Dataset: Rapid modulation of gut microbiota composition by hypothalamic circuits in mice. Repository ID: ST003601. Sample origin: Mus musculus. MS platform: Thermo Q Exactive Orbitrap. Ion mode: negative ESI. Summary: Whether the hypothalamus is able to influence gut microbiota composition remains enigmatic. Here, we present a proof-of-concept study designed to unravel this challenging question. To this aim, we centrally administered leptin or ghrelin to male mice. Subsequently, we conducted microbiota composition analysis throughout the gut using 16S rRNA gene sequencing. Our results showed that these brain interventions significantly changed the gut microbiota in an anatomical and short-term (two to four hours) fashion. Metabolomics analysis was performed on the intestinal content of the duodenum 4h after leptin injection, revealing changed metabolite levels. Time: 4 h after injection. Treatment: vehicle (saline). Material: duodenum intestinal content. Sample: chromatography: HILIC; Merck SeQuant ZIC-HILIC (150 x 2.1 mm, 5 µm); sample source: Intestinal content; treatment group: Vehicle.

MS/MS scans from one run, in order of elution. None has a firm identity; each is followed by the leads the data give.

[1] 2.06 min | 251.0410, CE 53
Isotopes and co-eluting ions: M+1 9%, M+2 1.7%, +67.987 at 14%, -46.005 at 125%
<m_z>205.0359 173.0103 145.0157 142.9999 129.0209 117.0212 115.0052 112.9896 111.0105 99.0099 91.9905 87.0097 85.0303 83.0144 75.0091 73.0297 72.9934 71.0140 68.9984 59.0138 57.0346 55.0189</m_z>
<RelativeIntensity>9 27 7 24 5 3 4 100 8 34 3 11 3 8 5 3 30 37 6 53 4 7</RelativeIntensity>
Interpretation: Best ion formula, uncertain: C8H11O9-. (p = 0.89).
Annotated peaks: 55.0189: C3H3O-; 59.0138: C2H3O2-; 68.9984: C3HO2-; 71.0140: C3H3O2-; 72.9934: C2HO3-; 75.0091: C2H3O3-; 83.0144: C4H3O2-; 87.0097: C3H3O3-; 99.0099: C4H3O3-; 173.0103: C6H5O6- loss of C2H6O3; 205.0359: C7H9O7- loss of CH2O2

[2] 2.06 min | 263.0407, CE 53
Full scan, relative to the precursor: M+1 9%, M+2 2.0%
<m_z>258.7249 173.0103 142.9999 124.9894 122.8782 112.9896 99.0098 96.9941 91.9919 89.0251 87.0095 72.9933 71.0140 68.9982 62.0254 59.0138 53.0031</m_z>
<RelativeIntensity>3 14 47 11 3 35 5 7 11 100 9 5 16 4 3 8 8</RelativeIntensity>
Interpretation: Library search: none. No confident formula. Low-mass fragments fit 72.9933 C2HO3-, 71.0140 C3H3O2-, 59.0138 C2H3O2-.

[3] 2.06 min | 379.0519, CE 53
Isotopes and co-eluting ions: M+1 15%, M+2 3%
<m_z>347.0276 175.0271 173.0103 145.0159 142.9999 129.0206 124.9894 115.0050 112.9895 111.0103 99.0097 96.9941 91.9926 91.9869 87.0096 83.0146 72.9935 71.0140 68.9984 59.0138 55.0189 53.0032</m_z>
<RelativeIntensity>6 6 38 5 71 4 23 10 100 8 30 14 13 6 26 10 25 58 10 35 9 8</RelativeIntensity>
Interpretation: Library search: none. No confident formula. Low-mass fragments fit 72.9935 C2HO3-, 71.0140 C3H3O2-, 59.0138 C2H3O2-, 55.0189 C3H3O-.

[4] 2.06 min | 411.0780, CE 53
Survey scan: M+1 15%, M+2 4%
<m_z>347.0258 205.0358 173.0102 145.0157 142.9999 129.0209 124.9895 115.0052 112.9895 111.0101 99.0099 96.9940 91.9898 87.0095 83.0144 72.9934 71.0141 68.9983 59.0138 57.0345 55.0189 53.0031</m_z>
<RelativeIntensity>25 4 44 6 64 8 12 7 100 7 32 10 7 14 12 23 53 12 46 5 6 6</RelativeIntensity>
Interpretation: Best ion formula, uncertain: C14H19O14-. (p = 0.75).
Annotated peaks: 53.0031: C3HO-; 55.0189: C3H3O-; 57.0345: C3H5O-; 59.0138: C2H3O2-; 68.9983: C3HO2-; 71.0141: C3H3O2-; 72.9934: C2HO3-; 83.0144: C4H3O2-; 87.0095: C3H3O3-; 96.9940: C4HO3-; 99.0099: C4H3O3-; 173.0102: C6H5O6-; 205.0358: C7H9O7-; 347.0258: C12H11O12- loss of C2H8O2

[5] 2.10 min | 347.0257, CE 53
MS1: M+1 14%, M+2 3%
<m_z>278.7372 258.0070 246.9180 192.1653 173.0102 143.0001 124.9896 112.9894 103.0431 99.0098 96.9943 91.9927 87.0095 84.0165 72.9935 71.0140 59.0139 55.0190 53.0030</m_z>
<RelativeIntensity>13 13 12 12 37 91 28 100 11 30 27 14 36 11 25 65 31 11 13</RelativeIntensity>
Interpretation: Best ion formula, uncertain: C12H11O12-.

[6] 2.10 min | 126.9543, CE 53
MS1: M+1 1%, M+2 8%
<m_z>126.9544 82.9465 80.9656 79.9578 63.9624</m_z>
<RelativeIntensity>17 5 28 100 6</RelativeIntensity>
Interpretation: Reads as inorganic or metal-containing ion. (p = 0.80)

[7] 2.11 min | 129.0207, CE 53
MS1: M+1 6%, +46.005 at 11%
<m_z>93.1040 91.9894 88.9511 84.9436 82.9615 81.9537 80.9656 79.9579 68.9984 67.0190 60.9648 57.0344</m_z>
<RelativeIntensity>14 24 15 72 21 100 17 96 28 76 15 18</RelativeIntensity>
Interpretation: Reads as inorganic or metal-containing ion. A better scan would help confirm this. (p = 0.78)

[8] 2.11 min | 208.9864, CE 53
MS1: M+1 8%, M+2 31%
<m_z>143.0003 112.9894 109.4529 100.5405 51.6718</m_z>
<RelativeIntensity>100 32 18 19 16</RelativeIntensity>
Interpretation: Best ion formula, uncertain: C6H6ClO6-. This ion alone may not settle the call. Much of the strong signal is not assigned to this ion.

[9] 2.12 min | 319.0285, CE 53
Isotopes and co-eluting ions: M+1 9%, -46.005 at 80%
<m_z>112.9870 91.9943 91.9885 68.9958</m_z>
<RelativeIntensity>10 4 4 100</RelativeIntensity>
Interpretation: Best ion formula, uncertain: C9H12NaO11-. This ion alone may not settle the call. (p = 0.87).
Annotated peaks: 68.9958: CH2NaO2-

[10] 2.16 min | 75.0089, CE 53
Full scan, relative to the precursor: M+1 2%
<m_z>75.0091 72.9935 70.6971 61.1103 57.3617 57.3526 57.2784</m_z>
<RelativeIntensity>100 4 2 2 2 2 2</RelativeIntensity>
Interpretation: The ion is C2H3O3-. A better scan would help confirm this.

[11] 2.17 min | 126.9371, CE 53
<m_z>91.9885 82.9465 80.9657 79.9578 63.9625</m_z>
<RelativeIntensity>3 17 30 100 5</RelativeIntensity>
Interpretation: Reads as inorganic or metal-containing ion. (p = 0.80) The spectrum may be mixed.

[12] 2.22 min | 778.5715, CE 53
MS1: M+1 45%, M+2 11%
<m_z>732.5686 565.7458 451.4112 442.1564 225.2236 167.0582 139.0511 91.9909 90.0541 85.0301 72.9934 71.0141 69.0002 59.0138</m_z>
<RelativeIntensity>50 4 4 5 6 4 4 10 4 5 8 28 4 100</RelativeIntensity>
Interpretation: Best ion formula, uncertain: C41H80NO12-. (p = 0.81).
Annotated peaks: 59.0138: C2H3O2-; 71.0141: C3H3O2-; 72.9934: C2HO3-; 85.0301: C4H5O2-; 225.2236: C15H29O-

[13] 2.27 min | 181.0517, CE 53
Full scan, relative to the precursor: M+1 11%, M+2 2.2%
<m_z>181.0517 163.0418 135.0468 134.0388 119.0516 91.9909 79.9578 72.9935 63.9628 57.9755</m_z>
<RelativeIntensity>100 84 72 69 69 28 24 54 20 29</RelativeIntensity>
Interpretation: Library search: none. No confident formula. Mass differences fit H2O to 163.0418, CH2O2 to 135.0468. Low-mass fragments fit 72.9935 C2HO3-.

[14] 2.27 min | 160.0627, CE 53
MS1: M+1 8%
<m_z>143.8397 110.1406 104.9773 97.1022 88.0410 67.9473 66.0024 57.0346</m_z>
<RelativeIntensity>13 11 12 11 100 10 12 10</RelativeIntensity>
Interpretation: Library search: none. No confident formula. Low-mass fragments fit 57.0346 C3H5O-.

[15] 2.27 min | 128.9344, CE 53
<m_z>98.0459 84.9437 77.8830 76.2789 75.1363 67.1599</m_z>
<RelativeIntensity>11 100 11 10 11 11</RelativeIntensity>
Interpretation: Reads as inorganic or metal-containing ion. A better scan would help confirm this. (p = 0.78) The spectrum may be mixed.
